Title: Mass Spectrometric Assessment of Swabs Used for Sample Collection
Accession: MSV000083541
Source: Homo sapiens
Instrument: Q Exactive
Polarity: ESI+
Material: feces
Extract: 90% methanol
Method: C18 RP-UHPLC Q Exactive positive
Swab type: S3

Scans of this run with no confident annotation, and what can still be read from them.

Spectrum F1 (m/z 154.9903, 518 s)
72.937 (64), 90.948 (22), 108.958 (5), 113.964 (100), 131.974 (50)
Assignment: Reads as inorganic or metal-containing ion.

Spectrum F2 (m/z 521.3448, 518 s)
57.070 (20) [C4H9+], 71.086 (16) [C5H11+], 81.070 (4) [C6H9+], 83.086 (7) [C6H11+], 89.060 (13)
95.086 (5) [C7H11+], 123.042 (100) [C5H8NaO2+], 133.085 (7), 151.037 (5) [C6H8NaO3+], 223.095 (14) [C10H16NaO4+]
521.352 (23)
Assignment: Likely formula C28H50O7 ([M+Na]+, ion C28H50NaO7+).
Structure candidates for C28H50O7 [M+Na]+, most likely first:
  CCCCCCCCCCCCCCCC(=O)OCC1OC2(O)C(C)(C)C2(O)C2(O)C(C)(C)C12O: 0.07
  CCCCCCCCCCCCCC(O)CC1CC(OC(C)=O)CC2(CC3OC(O)CCC3O2)O1: 0.04
  not listed: 0.89

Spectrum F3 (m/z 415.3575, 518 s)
57.070 (33) [C4H9+], 69.070 (41) [C5H9+], 71.086 (40) [C5H11+], 79.055 (15) [C6H7+], 81.070 (86) [C6H9+]
82.074 (25), 83.086 (31) [C6H11+], 85.101 (31) [C6H13+], 89.060 (19), 93.070 (26) [C7H9+]
95.086 (74) [C7H11+], 96.089 (18), 97.101 (26) [C7H13+], 105.070 (14) [C8H9+], 107.086 (59) [C8H11+]
109.101 (37) [C8H13+], 119.086 (16) [C9H11+], 121.101 (44), 122.105 (22), 123.117 (17) [C9H15+]
125.096 (18), 133.102 (21), 135.117 (100) [C10H15+], 136.120 (64), 149.133 (23) [C11H17+]
150.136 (14), 151.076 (15) [C9H11O2+], 163.148 (36) [C12H19+], 164.152 (27), 177.091 (15) [C11H13O2+]
177.164 (19) [C13H21+], 178.167 (17), 275.272 (29) [C20H35+ (C8H12O2 lost)], 276.277 (71), 277.280 (14)
415.355 (19) [C28H47O2+ (precursor)]
Assignment: Best ion formula, uncertain: C28H47O2+.
Structure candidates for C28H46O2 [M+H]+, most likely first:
  Cholesterol Formate, CC(C)CCCC(C)C1CCC2C3CC=C4CC(OC=O)CCC4(C)C3CCC12C: 0.25
  5alpha-ergosta-7,22-diene-3beta,5-diol, CC(C)C(C)C=CC(C)C1CCC2C3=CCC4(O)CC(O)CCC4(C)C3CCC21C: 0.09
  24-methylenecholest-4-ene-3beta,6beta-diol, C=C(CCC(C)C1CCC2C3CC(O)C4=CC(O)CCC4(C)C3CCC12C)C(C)C: 0.05
  not listed: 0.61

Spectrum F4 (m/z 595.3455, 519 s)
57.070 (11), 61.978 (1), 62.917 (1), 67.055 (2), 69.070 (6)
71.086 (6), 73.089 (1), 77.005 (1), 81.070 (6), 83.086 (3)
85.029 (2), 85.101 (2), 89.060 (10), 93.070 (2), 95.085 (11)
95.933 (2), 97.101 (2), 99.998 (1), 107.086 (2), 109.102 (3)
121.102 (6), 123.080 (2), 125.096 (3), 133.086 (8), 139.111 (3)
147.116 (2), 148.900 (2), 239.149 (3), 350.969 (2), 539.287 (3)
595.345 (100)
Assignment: Candidate ion formulas, none certain: C32H51O10+ (97% of fragment height). Low-mass fragments fit 109.102 C8H13+, 107.086 C8H11+, 97.101 C7H13+, 95.085 C7H11+, 93.070 C7H9+, 89.060 C4H9O2+, 85.101 C6H13+, 85.029 C4H5O2+, 83.086 C6H11+, 81.070 C6H9+, 71.086 C5H11+, 69.070 C5H9+, 67.055 C5H7+, 57.070 C4H9+. Often a marker: 89.060 (polyethylene glycol unit); isomers are possible.

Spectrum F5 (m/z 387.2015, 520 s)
55.055 (26) [C4H7+], 57.070 (16) [C4H9+], 67.055 (11) [C5H7+], 69.070 (81) [C5H9+], 71.086 (7) [C5H11+]
79.055 (23) [C6H7+], 81.070 (36) [C6H9+], 83.086 (43) [C6H11+], 85.102 (9) [C6H13+], 93.070 (15) [C7H9+]
95.086 (38) [C7H11+], 97.065 (10) [C6H9O+], 97.101 (61) [C7H13+], 107.086 (38) [C8H11+], 109.065 (7) [C7H9O+]
109.102 (13) [C8H13+], 119.086 (11) [C9H11+], 121.101 (16), 125.096 (80), 135.117 (45) [C10H15+]
136.121 (10), 143.071 (100) [C7H11O3+], 145.102 (8) [C11H13+], 147.117 (10) [C11H15+], 149.133 (8) [C11H17+]
161.080 (12) [C7H13O4+], 161.134 (8), 163.147 (8) [C12H19+], 164.152 (8), 181.098 (8)
189.112 (45) [C9H17O4+ (C10H14O4 lost)], 227.128 (15) [C12H19O4+ (C7H12O4 lost)], 276.276 (44), 369.315 (8), 383.345 (8)
387.200 (38) [C19H31O8+ (precursor)]
Assignment: Likely formula C19H30O8 ([M+H]+, ion C19H31O8+). This scan alone may not settle the call.

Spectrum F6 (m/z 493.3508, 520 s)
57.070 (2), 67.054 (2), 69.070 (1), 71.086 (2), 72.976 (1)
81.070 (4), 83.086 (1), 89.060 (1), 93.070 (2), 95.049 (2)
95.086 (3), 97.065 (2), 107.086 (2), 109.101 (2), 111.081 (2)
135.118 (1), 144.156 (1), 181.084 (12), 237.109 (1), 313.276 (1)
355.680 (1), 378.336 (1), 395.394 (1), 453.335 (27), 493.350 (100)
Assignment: Likely formula C27H50O6 ([M+Na]+, ion C27H50NaO6+).

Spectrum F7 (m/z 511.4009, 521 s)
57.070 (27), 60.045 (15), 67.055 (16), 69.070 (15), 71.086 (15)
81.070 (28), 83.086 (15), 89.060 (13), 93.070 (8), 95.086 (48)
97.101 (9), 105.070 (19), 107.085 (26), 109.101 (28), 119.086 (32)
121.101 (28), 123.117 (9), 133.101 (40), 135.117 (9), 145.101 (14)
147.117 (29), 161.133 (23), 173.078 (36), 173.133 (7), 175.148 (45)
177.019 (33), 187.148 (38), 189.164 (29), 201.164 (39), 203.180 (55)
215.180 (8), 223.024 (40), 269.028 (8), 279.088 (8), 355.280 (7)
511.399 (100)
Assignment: Low-mass fragments fit 173.133 C13H17+, 161.133 C12H17+, 147.117 C11H15+, 145.101 C11H13+, 135.117 C10H15+, 123.117 C9H15+, 119.086 C9H11+, 109.101 C8H13+, 107.085 C8H11+, 105.070 C8H9+, 97.101 C7H13+, 95.086 C7H11+, 93.070 C7H9+, 89.060 C4H9O2+, 83.086 C6H11+, 81.070 C6H9+, 71.086 C5H11+, 69.070 C5H9+, 67.055 C5H7+, 60.045 C2H6NO+, 57.070 C4H9+. Often a marker: 89.060 (polyethylene glycol unit); isomers are possible.

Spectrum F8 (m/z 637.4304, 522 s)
55.055 (6) [C4H7+], 57.070 (20) [C4H9+], 67.055 (7) [C5H7+], 69.070 (8) [C5H9+], 71.086 (23) [C5H11+]
79.055 (6) [C6H7+], 81.070 (17) [C6H9+], 83.086 (17) [C6H11+], 84.040 (3), 85.101 (8) [C6H13+]
87.044 (5) [C4H7O2+], 89.060 (26), 95.086 (22) [C7H11+], 97.101 (8) [C7H13+], 97.940 (4)
109.101 (5) [C8H13+], 111.080 (4) [C7H11O+], 121.101 (5), 125.096 (7), 133.086 (14)
199.133 (27) [C11H19O3+], 211.095 (7), 227.128 (5) [C12H19O4+], 264.046 (4), 313.274 (6) [C19H37O3+]
381.190 (17) [C20H29O7+], 447.344 (4), 513.497 (4), 637.430 (100) [C36H61O9+ (precursor)]
Assignment: Best ion formula, uncertain: C36H61O9+.

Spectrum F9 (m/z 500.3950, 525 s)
57.070 (6) [C4H9+], 71.086 (8) [C5H11+], 81.070 (46) [C6H9+], 95.086 (7) [C7H11+], 99.044 (5) [C5H7O2+]
101.060 (21) [C5H9O2+], 109.102 (5) [C8H13+], 129.055 (11) [C6H9O3+], 149.096 (21) [C10H13O+], 163.112 (15) [C11H15O+]
167.107 (61) [C10H15O2+], 181.123 (5) [C11H17O2+], 191.107 (22) [C12H15O2+], 209.118 (82) [C12H17O3+], 210.121 (6)
227.128 (14) [C12H19O4+], 257.029 (16), 447.348 (5) [C28H47O4+ (2 H2O + NH3 lost)], 459.324 (100), 460.326 (11)
465.356 (7) [C28H49O5+ (H2O + NH3 lost)]
Assignment: Likely formula C28H50O6 ([M+NH4]+, ion C28H54NO6+).

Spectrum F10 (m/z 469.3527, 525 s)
55.055 (17) [C4H7+], 57.070 (34) [C4H9+], 67.055 (17) [C5H7+], 69.070 (23) [C5H9+], 71.086 (32) [C5H11+]
81.070 (22) [C6H9+], 83.086 (100) [C6H11+], 85.101 (22) [C6H13+], 95.086 (35) [C7H11+], 97.102 (16) [C7H13+]
109.102 (21) [C8H13+], 111.081 (45) [C7H11O+], 123.117 (7) [C9H15+], 129.091 (4) [C7H13O2+], 157.086 (20) [C8H13O3+]
175.097 (50) [C8H15O4+], 213.114 (13), 469.352 (50) [C27H49O6+ (precursor)]
Assignment: Best ion formula, uncertain: C27H49O6+.

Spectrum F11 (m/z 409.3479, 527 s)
57.070 (14) [C4H9+], 69.070 (15) [C5H9+], 71.086 (11) [C5H11+], 81.070 (20) [C6H9+], 83.086 (12) [C6H11+]
85.101 (8) [C6H13+], 93.070 (17) [C7H9+], 95.086 (20) [C7H11+], 97.101 (10) [C7H13+], 105.070 (8) [C8H9+]
107.086 (13) [C8H11+], 109.065 (8) [C7H9O+], 109.101 (16) [C8H13+], 111.081 (15) [C7H11O+], 119.085 (8) [C9H11+]
121.102 (7), 123.117 (6) [C9H15+], 133.101 (9), 135.117 (9) [C10H15+], 145.101 (16) [C11H13+]
147.117 (12) [C11H15+], 153.091 (26), 157.102 (9) [C12H13+], 159.117 (14) [C12H15+], 171.117 (8) [C13H15+]
173.133 (7) [C13H17+], 185.132 (12) [C14H17+], 199.149 (6) [C15H19+], 251.180 (6) [C19H23+ (C10H22O lost)], 255.211 (7) [C19H27+ (C10H18O lost)]
267.211 (7) [C20H27+ (C9H18O lost)], 311.236 (6) [C22H31O+ (C7H14 lost)], 351.305 (7) [C26H39+ (C3H6O lost)], 381.353 (9) [C28H45+ (CO lost)], 391.337 (21) [C29H43+ (H2O lost)]
409.348 (100) [C29H45O+ (precursor)]
Assignment: The ion is C29H45O+. Likely class: Steroids and steroid derivatives.

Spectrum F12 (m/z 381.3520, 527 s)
57.070 (11) [C4H9+], 67.055 (4) [C5H7+], 69.070 (13) [C5H9+], 71.086 (10) [C5H11+], 81.070 (20) [C6H9+]
83.086 (9) [C6H11+], 85.101 (7) [C6H13+], 93.070 (9) [C7H9+], 95.086 (26) [C7H11+], 97.102 (8) [C7H13+]
105.070 (14) [C8H9+], 107.085 (16) [C8H11+], 109.101 (16) [C8H13+], 119.086 (9) [C9H11+], 121.102 (12)
123.117 (11) [C9H15+], 131.086 (12) [C10H11+], 133.101 (15), 135.117 (12) [C10H15+], 145.101 (31) [C11H13+]
147.117 (23) [C11H15+], 149.133 (5) [C11H17+], 157.102 (4) [C12H13+], 159.117 (24) [C12H15+], 161.132 (17) [C12H17+]
173.133 (9) [C13H17+], 175.149 (4) [C13H19+], 185.134 (8) [C14H17+ (C14H28 lost)], 187.149 (10) [C14H19+ (C14H26 lost)], 199.149 (14)
201.164 (4) [C15H21+ (C13H24 lost)], 213.165 (11) [C16H21+ (C12H24 lost)], 227.180 (7) [C17H23+ (C11H22 lost)], 241.195 (16) [C18H25+ (C10H20 lost)], 283.242 (4) [C21H31+ (C7H14 lost)]
381.354 (100) [C28H45+ (precursor)]
Assignment: Likely formula C28H48O2 ([M+H-2H2O]+, ion C28H45+).

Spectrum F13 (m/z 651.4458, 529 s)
55.055 (3) [C4H7+], 57.070 (16) [C4H9+], 59.050 (4) [C3H7O+], 67.055 (4) [C5H7+], 69.070 (6) [C5H9+]
71.086 (17) [C5H11+], 81.070 (16) [C6H9+], 83.086 (28) [C6H11+], 85.102 (6) [C6H13+], 87.044 (3) [C4H7O2+]
89.060 (14), 93.071 (3) [C7H9+], 95.086 (14) [C7H11+], 97.065 (3) [C6H9O+], 97.101 (13) [C7H13+]
101.060 (5) [C5H9O2+], 107.086 (6) [C8H11+], 109.101 (5) [C8H13+], 111.081 (4) [C7H11O+], 123.080 (3) [C8H11O+]
125.096 (12), 133.086 (5), 143.108 (3) [C8H15O2+], 197.079 (6) [C8H14NaO4+], 211.095 (17) [C9H16NaO4+]
213.112 (4) [C11H17O4+], 214.165 (3), 227.126 (4) [C10H20NaO4+], 256.862 (3), 267.162 (3)
391.923 (4), 395.205 (15) [C19H32NaO7+], 463.340 (11), 477.357 (4), 651.445 (100) [C35H64NaO9+ (precursor)]
Assignment: Best ion formula, uncertain: C35H64NaO9+.

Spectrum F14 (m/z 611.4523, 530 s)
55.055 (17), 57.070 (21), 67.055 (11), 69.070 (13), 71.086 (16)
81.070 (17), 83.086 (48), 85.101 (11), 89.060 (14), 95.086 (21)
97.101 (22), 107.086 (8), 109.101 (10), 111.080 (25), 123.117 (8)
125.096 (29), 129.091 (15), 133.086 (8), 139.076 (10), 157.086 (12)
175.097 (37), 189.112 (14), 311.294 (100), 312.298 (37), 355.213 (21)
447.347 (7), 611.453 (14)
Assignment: Candidate ion formulas, none certain: C35H63O8+ (94% of fragment height). The first would be C35H62O8 as [M+H]+. Under C35H63O8+: fragment formulas: 447.347 C28H47O4+, 355.213 C19H31O6+, 311.294 C20H39O2+, 189.112 C9H17O4+, 175.097 C8H15O4+, 157.086 C8H13O3+, 139.076 C8H11O2+, 129.091 C7H13O2+, 123.117 C9H15+, 111.080 C7H11O+, 109.101 C8H13+, 107.086 C8H11+, 97.101 C7H13+, 95.086 C7H11+, 85.101 C6H13+, 83.086 C6H11+, 81.070 C6H9+, 71.086 C5H11+, 69.070 C5H9+, 67.055 C5H7+, 57.070 C4H9+, 55.055 C4H7+.

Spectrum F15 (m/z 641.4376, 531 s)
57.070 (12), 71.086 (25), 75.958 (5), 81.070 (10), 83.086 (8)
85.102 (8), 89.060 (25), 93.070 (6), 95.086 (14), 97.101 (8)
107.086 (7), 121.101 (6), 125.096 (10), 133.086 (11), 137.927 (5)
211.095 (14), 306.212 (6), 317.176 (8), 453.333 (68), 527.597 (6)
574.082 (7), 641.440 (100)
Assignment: Candidate ion formulas, none certain: C34H61N2O9+ (80% of fragment height). Low-mass fragments fit 107.086 C8H11+, 97.101 C7H13+, 95.086 C7H11+, 93.070 C7H9+, 89.060 C4H9O2+, 85.102 C6H13+, 83.086 C6H11+, 81.070 C6H9+, 71.086 C5H11+, 57.070 C4H9+. Often a marker: 89.060 (polyethylene glycol unit); isomers are possible.

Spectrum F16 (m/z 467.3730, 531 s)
57.070 (35) [C4H9+], 58.907 (6), 59.086 (5) [C4H11+], 61.074 (6), 67.055 (29) [C5H7+]
69.070 (10) [C5H9+], 71.086 (34) [C5H11+], 81.070 (36) [C6H9+], 83.086 (10) [C6H11+], 85.101 (9) [C6H13+]
89.060 (9), 93.070 (8) [C7H9+], 95.050 (6) [C6H7O+], 95.086 (42) [C7H11+], 97.101 (12) [C7H13+]
99.044 (7) [C5H7O2+], 107.085 (8) [C8H11+], 109.101 (89) [C8H13+], 111.080 (12) [C7H11O+], 121.101 (7)
123.117 (9) [C9H15+], 133.087 (7), 133.890 (5), 135.116 (7) [C10H15+], 170.120 (6)
229.253 (6) [C15H33O+], 230.138 (6), 313.386 (7), 446.901 (8), 467.373 (100) [C28H51O5+ (precursor)]
Assignment: Best ion formula, uncertain: C28H51O5+.
